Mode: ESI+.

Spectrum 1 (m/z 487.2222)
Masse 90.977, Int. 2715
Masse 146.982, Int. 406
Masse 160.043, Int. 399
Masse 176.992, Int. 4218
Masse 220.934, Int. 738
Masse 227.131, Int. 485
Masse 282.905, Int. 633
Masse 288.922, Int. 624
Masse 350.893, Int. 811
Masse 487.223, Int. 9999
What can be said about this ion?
Tentative composition C22H41KO7P+. Another ion of the same compound would help confirm this. tR 6.7 min.

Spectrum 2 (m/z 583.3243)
Masse 57.070, Int. 1537 C4H9+
Masse 67.055, Int. 521 C5H7+
Masse 69.070, Int. 361
Masse 71.086, Int. 1291 C5H11+
Masse 81.034, Int. 483 C5H5O+
Masse 81.070, Int. 768 C6H9+
Masse 83.086, Int. 776 C6H11+
Masse 85.101, Int. 992 C6H13+
Masse 95.086, Int. 1401 C7H11+
Masse 97.101, Int. 853 C7H13+
Masse 98.984, Int. 2741 H4O4P+
Masse 109.028, Int. 545 C6H5O2+
Masse 109.101, Int. 740 C8H13+
Masse 111.117, Int. 328
Masse 123.117, Int. 397
Masse 155.010, Int. 9999 C3H8O5P+
Masse 267.269, Int. 410 C18H35O+
Masse 317.064, Int. 317
Masse 341.305, Int. 6288 C21H41O3+
Masse 342.308, Int. 908
Masse 429.321, Int. 308
Masse 447.346, Int. 364
Identity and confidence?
Probably LPI 18:0, C27H53O12P, as [M+H-H2O]+. (p = 0.84). tR 6.8 min.

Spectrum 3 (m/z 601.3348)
Masse 57.034, Int. 227
Masse 57.070, Int. 1238 C4H9+
Masse 67.055, Int. 308
Masse 69.070, Int. 240
Masse 71.086, Int. 1235 C5H11+
Masse 81.070, Int. 600 C6H9+
Masse 83.086, Int. 387
Masse 85.101, Int. 839 C6H13+
Masse 95.085, Int. 832 C7H11+
Masse 97.101, Int. 491 C7H13+
Masse 98.984, Int. 1092 H4O4P+
Masse 109.029, Int. 274
Masse 109.101, Int. 416 C8H13+
Masse 123.117, Int. 200
Masse 155.010, Int. 2949 C3H8O5P+
Masse 173.021, Int. 242
Masse 267.268, Int. 245
Masse 317.063, Int. 270
Masse 341.305, Int. 9999 C21H41O3+
Masse 342.308, Int. 1186
Masse 429.320, Int. 211
Identity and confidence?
Probably LPI 18:0, C27H53O12P, as [M+H]+. (p = 0.73). tR 6.8 min.

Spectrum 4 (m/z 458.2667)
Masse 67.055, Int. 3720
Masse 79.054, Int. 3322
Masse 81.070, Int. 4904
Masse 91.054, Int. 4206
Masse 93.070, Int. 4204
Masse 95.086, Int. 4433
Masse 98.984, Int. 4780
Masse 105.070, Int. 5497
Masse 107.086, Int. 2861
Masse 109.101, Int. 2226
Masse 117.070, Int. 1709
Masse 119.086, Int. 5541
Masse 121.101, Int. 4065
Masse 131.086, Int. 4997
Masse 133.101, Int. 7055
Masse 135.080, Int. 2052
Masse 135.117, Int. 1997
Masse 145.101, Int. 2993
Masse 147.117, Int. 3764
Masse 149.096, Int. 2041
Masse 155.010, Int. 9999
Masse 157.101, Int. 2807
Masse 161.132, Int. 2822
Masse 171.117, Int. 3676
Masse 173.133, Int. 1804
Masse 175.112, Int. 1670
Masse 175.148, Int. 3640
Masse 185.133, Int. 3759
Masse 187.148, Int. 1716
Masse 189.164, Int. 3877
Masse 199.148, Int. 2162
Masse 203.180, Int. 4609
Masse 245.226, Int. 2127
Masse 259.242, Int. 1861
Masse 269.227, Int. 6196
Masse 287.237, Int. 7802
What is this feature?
Ranked ion formulas (unconfirmed): C23H41NO6P+ 0.81. Top candidate: [M+H]+ of C23H40NO6P. Assuming C23H41NO6P+: assigned ions: 287.237 C20H31O+, 269.227 C20H29+, 259.242 C19H31+, 245.226 C18H29+, 203.180 C15H23+, 199.148 C15H19+, 189.164 C14H21+, 187.148 C14H19+, 185.133 C14H17+, 175.148 C13H19+, 175.112 C12H15O+, 173.133 C13H17+, 171.117 C13H15+, 161.132 C12H17+, 157.101 C12H13+, 155.010 C3H8O5P+, 149.096 C10H13O+, 147.117 C11H15+, 145.101 C11H13+, 135.117 C10H15+, 135.080 C9H11O+, 133.101 C10H13+, 131.086 C10H11+, 121.101 C9H13+, 119.086 C9H11+, 117.070 C9H9+, 109.101 C8H13+, 107.086 C8H11+, 105.070 C8H9+, 98.984 H4O4P+, 95.086 C7H11+, 93.070 C7H9+, 91.054 C7H7+, 81.070 C6H9+, 79.054 C6H7+, 67.055 C5H7+. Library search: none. tR 6.8 min.

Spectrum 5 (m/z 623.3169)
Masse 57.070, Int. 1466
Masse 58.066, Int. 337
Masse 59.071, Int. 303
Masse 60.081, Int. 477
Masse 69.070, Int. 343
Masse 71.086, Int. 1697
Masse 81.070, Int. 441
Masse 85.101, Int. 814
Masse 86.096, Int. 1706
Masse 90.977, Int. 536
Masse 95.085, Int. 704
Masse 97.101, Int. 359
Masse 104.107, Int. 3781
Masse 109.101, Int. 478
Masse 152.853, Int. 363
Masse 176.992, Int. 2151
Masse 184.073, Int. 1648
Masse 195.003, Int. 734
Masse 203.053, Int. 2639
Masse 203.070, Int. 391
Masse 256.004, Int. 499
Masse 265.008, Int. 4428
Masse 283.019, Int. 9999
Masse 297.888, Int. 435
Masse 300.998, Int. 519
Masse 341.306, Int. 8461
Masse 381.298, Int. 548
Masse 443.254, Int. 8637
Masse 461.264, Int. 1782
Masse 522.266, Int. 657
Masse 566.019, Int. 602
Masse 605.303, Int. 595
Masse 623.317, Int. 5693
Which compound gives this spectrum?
Precursor loses C6H10O5 to 461.264, C6H12O6 to 443.254. Small ions: 104.107 C5H14NO+, 95.085 C7H11+, 86.096 C5H12N+, 85.101 C6H13+, 71.086 C5H11+, 57.070 C4H9+. Often a marker: 104.107 (choline); isomers are possible. Formula: undetermined. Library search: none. tR 6.8 min.

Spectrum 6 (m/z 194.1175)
Masse 58.066, Int. 1747 C3H8N+
Masse 89.060, Int. 177
Masse 107.049, Int. 217 C7H7O+ loss of C4H9NO
Masse 135.044, Int. 5239 C8H7O2+ loss of C3H9N
Masse 136.048, Int. 198
Masse 194.118, Int. 9999 C11H16NO2+ (precursor)
Best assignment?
[M]+ of C11H16NO2; best candidate, uncertain: (4-carboxyphenyl)methyl-trimethylazanium, C[N+](C)(C)Cc1ccc(C(=O)O)cc1. (p = 0.58). tR 6.8 min.
Ranked candidates for C11H16NO2 [M]+: (4-carboxyphenyl)methyl-trimethylazanium, C[N+](C)(C)Cc1ccc(C(=O)O)cc1 0.58; (3-carboxyphenyl)methyl-trimethylazanium, C[N+](C)(C)Cc1cccc(C(=O)O)c1 0.06; other 0.36

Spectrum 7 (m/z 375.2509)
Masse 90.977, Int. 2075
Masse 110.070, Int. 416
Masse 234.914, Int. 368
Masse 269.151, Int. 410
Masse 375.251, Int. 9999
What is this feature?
Tentative composition C21H36NaO4+. tR 6.8 min.

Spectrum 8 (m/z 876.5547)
Masse 57.070, Int. 837 C4H9+
Masse 62.060, Int. 424 C2H8NO+
Masse 67.055, Int. 483 C5H7+
Masse 69.070, Int. 493 C5H9+
Masse 71.086, Int. 1006 C5H11+
Masse 81.070, Int. 1586 C6H9+
Masse 85.101, Int. 782 C6H13+
Masse 86.096, Int. 4743 C5H12N+
Masse 91.054, Int. 466 C7H7+
Masse 95.085, Int. 1163 C7H11+
Masse 97.101, Int. 466 C7H13+
Masse 104.107, Int. 778 C5H14NO+
Masse 146.982, Int. 9999 C2H5NaO4P+
Masse 184.074, Int. 545
Masse 203.004, Int. 489
Masse 313.273, Int. 2104 C19H37O3+
Masse 341.305, Int. 656 C21H41O3+
Masse 432.720, Int. 490
Masse 487.282, Int. 641
Masse 546.350, Int. 931
Masse 599.503, Int. 3130
Masse 625.514, Int. 691
What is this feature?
Tentatively the lipid PC 42:10 (C50H80NO8P, [M+Na]+). Another ion of the same compound would help confirm this. (p = 0.63). tR 6.8 min.

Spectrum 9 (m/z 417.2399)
Masse 55.055, Int. 340
Masse 57.034, Int. 285
Masse 57.070, Int. 346
Masse 67.055, Int. 1749 C5H7+
Masse 69.070, Int. 543 C5H9+
Masse 71.086, Int. 329
Masse 79.054, Int. 453 C6H7+
Masse 81.070, Int. 3205 C6H9+
Masse 83.086, Int. 626 C6H11+
Masse 91.054, Int. 417 C7H7+
Masse 93.070, Int. 737 C7H9+
Masse 95.086, Int. 3510 C7H11+
Masse 97.065, Int. 271
Masse 97.101, Int. 507 C7H13+
Masse 98.984, Int. 3044 H4O4P+
Masse 107.086, Int. 669 C8H11+
Masse 109.101, Int. 2223 C8H13+
Masse 111.080, Int. 251
Masse 119.085, Int. 421 C9H11+
Masse 121.101, Int. 990 C9H13+
Masse 123.117, Int. 1354 C9H15+
Masse 133.101, Int. 672 C10H13+
Masse 135.117, Int. 709 C10H15+
Masse 137.133, Int. 723 C10H17+
Masse 147.116, Int. 542 C11H15+
Masse 149.132, Int. 744 C11H17+
Masse 151.148, Int. 820 C11H19+
Masse 155.010, Int. 9999 C3H8O5P+
Masse 161.133, Int. 616 C12H17+
Masse 163.148, Int. 875 C12H19+
Masse 165.164, Int. 490 C12H21+
Masse 175.148, Int. 467 C13H19+
Masse 189.164, Int. 406 C14H21+
Masse 245.226, Int. 1891 C18H29+
Masse 263.237, Int. 4516 C18H31O+
Masse 264.240, Int. 500
Identity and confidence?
Tentative composition C21H38O6P+. (p = 0.64). tR 6.8 min.
Ranked candidates for C21H37O6P [M+H]+: CPA(18:2(9Z,12Z)/0:0), CCCCCC=CCC=CCCCCCCCC(=O)OCC1COP(=O)(O)O1 0.43; other 0.57

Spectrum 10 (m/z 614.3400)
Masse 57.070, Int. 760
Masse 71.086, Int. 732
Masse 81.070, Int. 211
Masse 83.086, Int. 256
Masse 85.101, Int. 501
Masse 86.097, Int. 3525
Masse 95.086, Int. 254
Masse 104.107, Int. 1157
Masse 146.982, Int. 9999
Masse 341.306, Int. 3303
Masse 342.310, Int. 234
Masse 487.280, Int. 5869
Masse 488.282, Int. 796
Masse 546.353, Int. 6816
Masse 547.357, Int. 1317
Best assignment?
Small ions: 104.107 C5H14NO+, 86.097 C5H12N+, 85.101 C6H13+, 71.086 C5H11+, 57.070 C4H9+. Often a marker: 86.097 (leucine or isoleucine immonium); isomers are possible. Formula: undetermined. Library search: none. tR 6.8 min.

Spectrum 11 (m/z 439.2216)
Masse 90.977, Int. 76
Masse 176.992, Int. 2734 C3H7NaO5P+
Masse 227.200, Int. 71
Masse 439.222, Int. 9999 C21H37NaO6P+ (precursor)
Which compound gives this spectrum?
Tentative composition C21H37NaO6P+. A better scan would help confirm this. (p = 0.72). tR 6.8 min.
Ranked candidates for C21H37O6P [M+Na]+: CPA(18:2(9Z,12Z)/0:0), CCCCCC=CCC=CCCCCCCCC(=O)OCC1COP(=O)(O)O1 0.21; CC=CCC=CCC=CCCCCCCCCC1OCC(COP(=O)(O)O)O1 0.04; other 0.75

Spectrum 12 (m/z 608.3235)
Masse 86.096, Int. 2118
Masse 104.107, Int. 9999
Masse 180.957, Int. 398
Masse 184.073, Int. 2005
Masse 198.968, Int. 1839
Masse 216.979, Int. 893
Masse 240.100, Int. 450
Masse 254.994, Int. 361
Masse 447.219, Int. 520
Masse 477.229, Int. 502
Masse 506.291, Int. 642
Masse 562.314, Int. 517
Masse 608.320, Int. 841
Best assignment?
Small ions: 104.107 C5H14NO+, 86.096 C5H12N+. Often a marker: 104.107 (choline); isomers are possible. Formula: undetermined. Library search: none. tR 6.8 min.

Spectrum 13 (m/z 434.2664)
Masse 57.034, Int. 251
Masse 57.070, Int. 396
Masse 67.055, Int. 1836 C5H7+
Masse 69.070, Int. 615 C5H9+
Masse 71.086, Int. 296
Masse 79.054, Int. 475 C6H7+
Masse 81.070, Int. 3166 C6H9+
Masse 83.086, Int. 723 C6H11+
Masse 91.054, Int. 324
Masse 93.070, Int. 715 C7H9+
Masse 95.086, Int. 3100 C7H11+
Masse 97.065, Int. 255
Masse 97.101, Int. 450 C7H13+
Masse 98.984, Int. 2754 H4O4P+
Masse 99.080, Int. 264
Masse 105.070, Int. 363
Masse 107.085, Int. 579 C8H11+
Masse 109.101, Int. 1827 C8H13+
Masse 119.086, Int. 496 C9H11+
Masse 121.101, Int. 921 C9H13+
Masse 123.117, Int. 1107 C9H15+
Masse 133.101, Int. 781 C10H13+
Masse 135.117, Int. 662 C10H15+
Masse 137.132, Int. 591 C10H17+
Masse 147.117, Int. 674 C11H15+
Masse 149.132, Int. 639 C11H17+
Masse 151.148, Int. 600 C11H19+
Masse 155.010, Int. 9999 C3H8O5P+
Masse 161.133, Int. 674 C12H17+
Masse 163.148, Int. 652 C12H19+
Masse 165.164, Int. 413 C12H21+
Masse 175.148, Int. 569 C13H19+
Masse 189.164, Int. 270
Masse 245.226, Int. 2066 C18H29+
Masse 263.237, Int. 4455 C18H31O+
Masse 264.240, Int. 443
Identity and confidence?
Tentative composition C21H41NO6P+. (p = 0.53). tR 6.8 min.
Ranked candidates for C21H37O6P [M+NH4]+: CPA(18:2(9Z,12Z)/0:0), CCCCCC=CCC=CCCCCCCCC(=O)OCC1COP(=O)(O)O1 0.44; other 0.56

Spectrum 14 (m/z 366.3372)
Masse 55.055, Int. 882 C4H7+
Masse 57.070, Int. 222
Masse 67.055, Int. 2330 C5H7+
Masse 69.070, Int. 1710 C5H9+
Masse 81.070, Int. 3933 C6H9+
Masse 83.086, Int. 815 C6H11+
Masse 90.977, Int. 623
Masse 93.070, Int. 570 C7H9+
Masse 95.086, Int. 3286 C7H11+
Masse 97.101, Int. 438 C7H13+
Masse 107.086, Int. 369
Masse 109.101, Int. 1532 C8H13+
Masse 121.101, Int. 511 C9H13+
Masse 123.117, Int. 741 C9H15+
Masse 135.117, Int. 331
Masse 137.132, Int. 334
Masse 307.262, Int. 9999 C20H35O2+ loss of C3H9N
Masse 308.266, Int. 1014
Masse 366.337, Int. 7968 C23H44NO2+ (precursor)
What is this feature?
Tentatively the lipid FA 18:2 ester of choline (C23H44NO2, [M]+). (p = 0.65). tR 6.8 min.

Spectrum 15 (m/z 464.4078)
Masse 54.001, Int. 580
Masse 57.071, Int. 1039 C4H9+
Masse 62.060, Int. 1616 C2H8NO+
Masse 81.070, Int. 1463 C6H9+
Masse 91.963, Int. 726
Masse 95.086, Int. 864 C7H11+
Masse 102.092, Int. 1499 C5H12NO+
Masse 104.993, Int. 879
Masse 155.011, Int. 1487
Masse 270.724, Int. 938
Masse 271.850, Int. 876
Masse 307.264, Int. 3313 C20H35O2+
Masse 311.236, Int. 951
Masse 364.322, Int. 7109 C23H42NO2+
Masse 464.409, Int. 9999 C29H54NO3+ (precursor)
What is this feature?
Ion C29H54NO3+, likely [M+H]+ of C29H53NO3; structure open. Likely class: Fatty Acyls. (p = 0.77). tR 6.8 min.
Ranked candidates for C29H53NO3 [M+H]+: CCCCCC=CCC=CCCCCCCCC(=O)OCCN1C(C)(C)CC(O)CC1(C)C (in silico) 0.20; other 0.80

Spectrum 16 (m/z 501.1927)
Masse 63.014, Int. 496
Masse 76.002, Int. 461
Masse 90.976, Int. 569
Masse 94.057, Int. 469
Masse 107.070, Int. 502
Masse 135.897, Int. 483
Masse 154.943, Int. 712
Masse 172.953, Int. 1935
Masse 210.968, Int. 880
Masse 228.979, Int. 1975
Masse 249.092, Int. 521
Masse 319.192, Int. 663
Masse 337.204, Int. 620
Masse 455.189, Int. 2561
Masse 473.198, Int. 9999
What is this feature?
Precursor loses CO to 473.198, CH2O2 to 455.189. Small ions: 107.070 C4H11O3+. Formula: undetermined. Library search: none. tR 6.8 min.
